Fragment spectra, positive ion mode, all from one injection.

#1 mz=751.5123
355.223:319 C21H32NaO3+; 356.227:62; 387.249:1000 C22H36NaO4+; 388.253:235
Interpretation: Ion formula probably C44H72NaO8+. Eluted at 13.5 min.

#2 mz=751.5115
355.223:322 C21H32NaO3+; 356.226:73; 387.249:1000 C22H36NaO4+; 388.253:232
Interpretation: Ion formula probably C44H72NaO8+. Eluted at 13.5 min.

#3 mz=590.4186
86.096:100 C5H12N+; 104.106:312 C5H14NO+; 124.999:78 C2H6O4P+; 184.073:1000 C5H15NO4P+; 590.417:619 C31H61NO7P+ precursor
Interpretation: A weak lead: LPC 23:2, C31H60NO7P, [M+H]+. Eluted at 13.7 min.

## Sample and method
Organism or sample type: Suberea (sponge)
Preparation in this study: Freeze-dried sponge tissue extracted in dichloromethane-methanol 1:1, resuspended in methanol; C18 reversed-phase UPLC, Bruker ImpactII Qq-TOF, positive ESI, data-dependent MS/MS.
Sample metadata: setting: Solomon Islands; material: frozen sponge tissue; extract: dichloromethane-methanol (1:1); method: C18 reversed phase, positive ESI, Bruker ImpactII Qq-TOF
Project: Mass spec data for marine sponges of disparate phylogeny
Repository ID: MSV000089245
